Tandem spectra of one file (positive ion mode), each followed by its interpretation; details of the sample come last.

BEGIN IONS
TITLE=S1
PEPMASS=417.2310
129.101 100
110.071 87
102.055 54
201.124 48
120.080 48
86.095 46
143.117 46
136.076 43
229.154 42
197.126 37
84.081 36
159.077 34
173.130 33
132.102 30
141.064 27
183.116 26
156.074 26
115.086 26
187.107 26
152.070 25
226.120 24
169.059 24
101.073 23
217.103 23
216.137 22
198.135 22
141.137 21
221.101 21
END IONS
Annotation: Low-mass fragments fit 169.059 C7H9N2O3+, 152.070 C8H10NO2+, 141.137 C8H17N2+, 120.080 C8H10N+, 115.086 C5H11N2O+, 110.071 C5H8N3+, 102.055 C4H8NO2+, 84.081 C5H10N+. Often a marker: 120.080 (phenylalanine immonium), 110.071 (histidine immonium), 84.081 (lysine or pipecolate immonium); isomers are possible. Formula: undetermined. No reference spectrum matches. It comes off at 184 s.

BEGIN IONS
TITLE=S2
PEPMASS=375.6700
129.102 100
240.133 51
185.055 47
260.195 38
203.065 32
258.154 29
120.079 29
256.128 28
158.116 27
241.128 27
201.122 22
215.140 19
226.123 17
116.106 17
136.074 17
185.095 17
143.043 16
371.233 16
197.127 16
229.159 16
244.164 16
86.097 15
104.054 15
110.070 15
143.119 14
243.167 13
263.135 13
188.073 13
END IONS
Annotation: Low-mass fragments fit 129.102 C6H13N2O+. Formula: undetermined. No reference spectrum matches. It comes off at 185 s.

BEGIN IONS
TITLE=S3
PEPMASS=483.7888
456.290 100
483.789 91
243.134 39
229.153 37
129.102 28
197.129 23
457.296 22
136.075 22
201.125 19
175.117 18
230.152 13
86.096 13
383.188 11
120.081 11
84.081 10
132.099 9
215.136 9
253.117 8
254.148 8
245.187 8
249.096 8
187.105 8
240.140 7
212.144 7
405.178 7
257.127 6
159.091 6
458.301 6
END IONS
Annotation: Low-mass fragments fit 159.091 C10H11N2+, 136.075 C8H10NO+, 129.102 C6H13N2O+, 120.081 C8H10N+, 86.096 C5H12N+, 84.081 C5H10N+. Often a marker: 136.075 (tyrosine immonium); isomers are possible. Formula: undetermined. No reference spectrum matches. It comes off at 185 s.

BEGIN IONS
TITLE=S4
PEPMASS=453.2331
136.076 100 C8H10NO+
173.127 46 C8H17N2O2+
120.080 16 C8H10N+
110.072 15 C5H8N3+
86.097 11 C5H12N+
201.123 10 C9H17N2O3+
253.117 9 C12H17N2O4+
91.055 9 C7H7+
129.103 9
181.109 9 C8H13N4O+
240.133 7 C11H18N3O3+
137.081 7
102.055 7 C4H8NO2+
209.103 6 C9H13N4O2+
229.155 6 C11H21N2O3+
197.128 4 C10H17N2O2+
243.132 4 C11H19N2O4+
132.102 4 C6H14NO2+
215.142 4
84.081 4
210.108 4
116.072 4
230.074 4
115.088 4
166.085 4
159.074 3
174.131 3
128.107 3
END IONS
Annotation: [M+H]+ of C21H32N4O7; a weak lead is CC(C)CC(NC(=O)C(N)CO)C(=O)NC(Cc1ccc(O)cc1)C(=O)NC(C)C(=O)O or something close to it. Estimated probability 0.52. It comes off at 186 s.
Structure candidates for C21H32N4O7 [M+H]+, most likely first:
- CC(C)CC(NC(=O)C(N)CO)C(=O)NC(Cc1ccc(O)cc1)C(=O)NC(C)C(=O)O: 16%
- CCC(C)C(NC(=O)C(N)CO)C(=O)NC(Cc1ccc(O)cc1)C(=O)NC(C)C(=O)O (in silico): 4%
- other: 80%

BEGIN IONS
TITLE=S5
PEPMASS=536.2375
145.097 100 C6H13N2O2+
173.091 52 C7H13N2O3+
233.112 40 C9H17N2O5+
247.075 38
104.053 36 C4H10NS+
175.090 18 C7H15N2OS+
129.102 18 C6H13N2O+
219.081 17 C11H13N3S+•
187.107 16 C8H15N2O3+
215.101 12
127.087 11 C6H11N2O+
364.150 10 C9H26N5O8S+
318.113 10
84.081 9 C5H10N+
120.080 9 C8H10N+
136.075 8 C8H10NO+
118.085 8
201.066 8 C11H9N2O2+
110.071 7 C5H8N3+
174.059 7 C7H12NO2S+
146.099 6
203.086 6 C16H11+
174.094 6
248.076 5
304.134 5 C8H22N3O9+
155.081 5 C7H11N2O2+
419.159 5 C16H27N4O7S+
101.070 5 C4H9N2O+
END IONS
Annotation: Tentative composition C21H38N5O9S+. Estimated probability 0.50. It comes off at 186 s.

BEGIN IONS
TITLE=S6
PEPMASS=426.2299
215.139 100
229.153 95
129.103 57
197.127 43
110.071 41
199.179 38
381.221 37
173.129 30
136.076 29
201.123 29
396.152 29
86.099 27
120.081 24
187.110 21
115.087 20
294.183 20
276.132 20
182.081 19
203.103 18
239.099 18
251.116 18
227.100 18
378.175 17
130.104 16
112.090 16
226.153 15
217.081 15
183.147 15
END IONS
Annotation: Low-mass fragments fit 129.103 C6H13N2O+, 120.081 C8H10N+, 110.071 C5H8N3+. Often a marker: 120.081 (phenylalanine immonium), 110.071 (histidine immonium); isomers are possible. Formula: undetermined. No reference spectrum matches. It comes off at 186 s.

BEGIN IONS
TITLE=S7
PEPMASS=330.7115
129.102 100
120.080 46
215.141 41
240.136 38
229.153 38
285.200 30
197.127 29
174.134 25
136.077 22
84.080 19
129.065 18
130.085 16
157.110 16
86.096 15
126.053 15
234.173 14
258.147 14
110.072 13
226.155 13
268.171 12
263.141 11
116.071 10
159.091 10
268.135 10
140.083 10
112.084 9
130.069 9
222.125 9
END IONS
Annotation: Low-mass fragments fit 129.065 C5H9N2O2+, 120.080 C8H10N+, 116.071 C5H10NO2+, 86.096 C5H12N+, 84.080 C5H10N+. Often a marker: 120.080 (phenylalanine immonium), 84.080 (lysine or pipecolate immonium); isomers are possible. Formula: undetermined. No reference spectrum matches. It comes off at 187 s.

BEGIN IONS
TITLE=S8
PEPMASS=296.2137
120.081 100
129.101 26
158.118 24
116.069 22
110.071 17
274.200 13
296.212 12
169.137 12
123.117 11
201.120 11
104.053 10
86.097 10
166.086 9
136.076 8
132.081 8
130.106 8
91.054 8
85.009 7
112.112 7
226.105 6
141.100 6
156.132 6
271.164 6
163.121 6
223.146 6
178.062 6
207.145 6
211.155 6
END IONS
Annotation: Low-mass fragments fit 132.081 C9H10N+, 123.117 C9H15+, 120.081 C8H10N+, 112.112 C7H14N+, 110.071 C5H8N3+, 91.054 C7H7+. Often a marker: 120.081 (phenylalanine immonium), 110.071 (histidine immonium); isomers are possible. Formula: undetermined. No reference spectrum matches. It comes off at 187 s.

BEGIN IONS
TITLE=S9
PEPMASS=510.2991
223.154 100
110.071 93 C5H8N3+
251.148 59 C11H23O6+
178.135 31 C12H18O+•
361.198 19 C17H25N6O3+
510.297 19 C23H40N7O6+ precursor
136.075 16 C8H10NO+
243.135 16 C12H15N6+
120.081 16 C8H10N+
215.138 15 C10H19N2O3+
242.150 14 C11H20N3O3+
116.071 13 C5H10NO2+
129.103 13
252.153 12
197.128 12 C10H17N2O2+
267.109 11 C11H15N4O4+
216.095 10 C6H12N6O3+•
86.096 10 C5H12N+
138.065 10 C6H8N3O+
379.206 9
181.063 9
217.080 8
199.069 7
240.134 7 C11H18N3O3+
201.121 7
362.191 7 C16H24N7O3+
159.094 7
247.132 7 C15H19O3+
END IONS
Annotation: C23H40N7O6+; most likely C23H39N7O6 as [M+H]+. No structure assigned. Estimated probability 0.86. It comes off at 188 s.

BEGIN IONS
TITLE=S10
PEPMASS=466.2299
120.081 100 C8H10N+
207.114 83
110.070 59 C5H8N3+
157.058 46
129.101 41
215.138 41 C10H19N2O3+
202.081 39 C7H12N3O4+
174.087 38 C6H12N3O3+
454.240 28
136.075 24 C8H10NO+
253.165 22
267.108 21 C11H15N4O4+
86.096 20 C5H12N+
217.098 20
201.124 19 C9H17N2O3+
260.104 19
186.122 18
221.104 18 C10H13N4O2+
227.102 18 C10H15N2O4+
129.064 18
102.054 18 C4H8NO2+
244.093 18 C9H14N3O5+
235.111 17 C17H15O+
112.086 17 C5H10N3+
455.242 16
184.068 16
332.126 16
244.130 16
END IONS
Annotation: C21H32N5O7+; most likely C21H31N5O7 as [M+H]+. No structure assigned. Estimated probability 0.87. It comes off at 189 s.
Structure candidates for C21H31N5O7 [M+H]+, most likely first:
- CC(C)C(NC(=O)C(Cc1ccccc1)NC(=O)C(CO)NC(=O)C(N)CC(N)=O)C(=O)O (in silico): 15%
- other: 85%

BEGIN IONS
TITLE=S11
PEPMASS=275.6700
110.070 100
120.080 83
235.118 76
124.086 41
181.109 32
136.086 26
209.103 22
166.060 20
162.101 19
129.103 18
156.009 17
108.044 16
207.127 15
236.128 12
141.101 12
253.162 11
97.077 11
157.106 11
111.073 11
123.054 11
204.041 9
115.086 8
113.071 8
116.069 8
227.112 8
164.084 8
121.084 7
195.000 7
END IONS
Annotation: Formula: undetermined. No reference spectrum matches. It comes off at 191 s.

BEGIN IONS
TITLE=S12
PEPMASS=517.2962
186.087 100 C7H12N3O3+
201.121 91
129.103 61 C6H13N2O+
173.126 59
269.122 55 C10H21O8+
215.140 54
252.095 52
187.106 51
287.136 49
272.159 43 C12H22N3O4+
284.123 42 C12H18N3O5+
132.103 40
159.076 39 C6H11N2O3+
197.129 39
86.097 38 C5H12N+
84.080 37 C5H10N+
136.073 34
157.107 34
323.172 34
229.121 32
115.086 29 C5H11N2O+
385.228 29 C14H33N4O8+
270.143 27
226.118 27 C10H16N3O3+
386.222 26 C13H32N5O8+
231.060 26 C8H11N2O6+
195.088 26 C10H13NO3+•
141.068 26
END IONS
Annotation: C22H41N6O8+; most likely C22H40N6O8 as [M+H]+. No structure assigned. A better scan would help confirm this. Estimated probability 0.80. It comes off at 191 s.

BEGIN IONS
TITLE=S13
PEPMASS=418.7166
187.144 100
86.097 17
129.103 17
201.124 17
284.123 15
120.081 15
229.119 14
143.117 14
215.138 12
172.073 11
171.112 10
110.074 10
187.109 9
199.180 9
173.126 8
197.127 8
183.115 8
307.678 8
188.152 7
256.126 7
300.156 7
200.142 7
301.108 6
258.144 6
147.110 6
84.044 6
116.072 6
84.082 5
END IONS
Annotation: Low-mass fragments fit 120.081 C8H10N+, 86.097 C5H12N+, 84.044 C4H6NO+. Often a marker: 120.081 (phenylalanine immonium), 86.097 (leucine or isoleucine immonium); isomers are possible. Formula: undetermined. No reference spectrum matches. It comes off at 191 s.

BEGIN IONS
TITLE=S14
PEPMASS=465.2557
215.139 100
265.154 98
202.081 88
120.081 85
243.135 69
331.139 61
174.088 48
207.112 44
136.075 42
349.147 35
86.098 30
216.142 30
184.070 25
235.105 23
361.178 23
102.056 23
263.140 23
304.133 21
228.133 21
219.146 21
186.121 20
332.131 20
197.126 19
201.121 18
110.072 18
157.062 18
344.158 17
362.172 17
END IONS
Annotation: Low-mass fragments fit 136.075 C8H10NO+, 120.081 C8H10N+. Often a marker: 136.075 (tyrosine immonium), 120.081 (phenylalanine immonium); isomers are possible. Formula: undetermined. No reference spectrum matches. It comes off at 192 s.

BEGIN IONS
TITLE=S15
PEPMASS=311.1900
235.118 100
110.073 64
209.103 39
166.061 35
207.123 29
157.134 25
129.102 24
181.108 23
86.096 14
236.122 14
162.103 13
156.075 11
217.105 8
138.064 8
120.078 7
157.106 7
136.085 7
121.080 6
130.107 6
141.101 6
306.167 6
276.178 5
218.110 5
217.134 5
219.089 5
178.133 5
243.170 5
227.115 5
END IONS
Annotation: Low-mass fragments fit 157.134 C8H17N2O+, 86.096 C5H12N+. Formula: undetermined. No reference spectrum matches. It comes off at 192 s.

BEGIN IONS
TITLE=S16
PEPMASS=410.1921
136.077 100
129.101 83 C6H13N2O+
110.072 68 C5H8N3+
120.081 67 C8H10N+
201.121 39
86.096 35 C5H12N+
112.086 21 C5H10N3+
156.102 19 C8H14NO2+
145.096 19 C6H13N2O2+
93.044 18 C5H5N2+
181.063 17
251.100 17
197.102 15 C7H17O6+
84.083 15
113.070 15 C5H9N2O+
212.104 14 C11H16O4+•
222.098 14
103.056 13
186.119 13
141.102 13 C7H13N2O+
192.140 13
357.229 12
159.092 12 C10H11N2+
268.129 12 C12H18N3O4+
332.147 11 C18H22NO5+ (CH6N2O2 lost)
169.128 11
207.119 11
270.186 11
END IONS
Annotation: C19H28N3O7+; most likely C19H27N3O7 as [M+H]+. No structure assigned. A better scan would help confirm this. Estimated probability 0.86. It comes off at 193 s.

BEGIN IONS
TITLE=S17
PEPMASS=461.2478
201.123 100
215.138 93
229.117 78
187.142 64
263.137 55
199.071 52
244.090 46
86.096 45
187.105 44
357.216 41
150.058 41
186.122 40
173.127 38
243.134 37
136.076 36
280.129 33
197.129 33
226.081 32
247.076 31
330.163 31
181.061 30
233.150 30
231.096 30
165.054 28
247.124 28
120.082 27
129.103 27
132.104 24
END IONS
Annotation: Low-mass fragments fit 136.076 C8H10NO+, 86.096 C5H12N+. Often a marker: 136.076 (tyrosine immonium), 86.096 (leucine or isoleucine immonium); isomers are possible. Formula: undetermined. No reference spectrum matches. It comes off at 194 s.

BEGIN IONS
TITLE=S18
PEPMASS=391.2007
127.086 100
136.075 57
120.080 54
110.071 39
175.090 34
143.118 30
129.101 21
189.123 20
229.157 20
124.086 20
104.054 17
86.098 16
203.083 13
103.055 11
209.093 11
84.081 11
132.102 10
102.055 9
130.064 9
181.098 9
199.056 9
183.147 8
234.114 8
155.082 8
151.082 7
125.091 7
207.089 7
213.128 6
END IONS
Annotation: Low-mass fragments fit 143.118 C7H15N2O+, 132.102 C6H14NO2+, 130.064 C9H8N+, 120.080 C8H10N+, 102.055 C4H8NO2+, 84.081 C5H10N+. Often a marker: 120.080 (phenylalanine immonium); isomers are possible. Formula: undetermined. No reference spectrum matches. It comes off at 195 s.

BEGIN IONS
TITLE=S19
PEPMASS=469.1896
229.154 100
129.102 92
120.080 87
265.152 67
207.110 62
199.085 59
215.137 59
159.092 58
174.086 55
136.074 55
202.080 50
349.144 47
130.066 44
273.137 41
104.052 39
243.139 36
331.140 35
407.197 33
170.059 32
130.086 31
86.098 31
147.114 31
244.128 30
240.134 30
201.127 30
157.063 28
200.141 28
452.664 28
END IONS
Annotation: Low-mass fragments fit 174.086 C6H12N3O3+, 159.092 C10H11N2+, 130.086 C6H12NO2+, 120.080 C8H10N+. Often a marker: 159.092 (tryptophan immonium), 120.080 (phenylalanine immonium); isomers are possible. Formula: undetermined. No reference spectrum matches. It comes off at 195 s.

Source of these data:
Sample origin: Homo sapiens
Mass spectrometer: maXis
Study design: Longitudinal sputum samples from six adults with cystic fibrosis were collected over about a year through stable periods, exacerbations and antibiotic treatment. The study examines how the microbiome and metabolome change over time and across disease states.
Clinical group: cystic fibrosis
Material: sputum
Method: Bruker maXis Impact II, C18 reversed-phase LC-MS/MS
Extract: ethyl acetate and methanol
Study: Longitudinal CF Sputum Samples
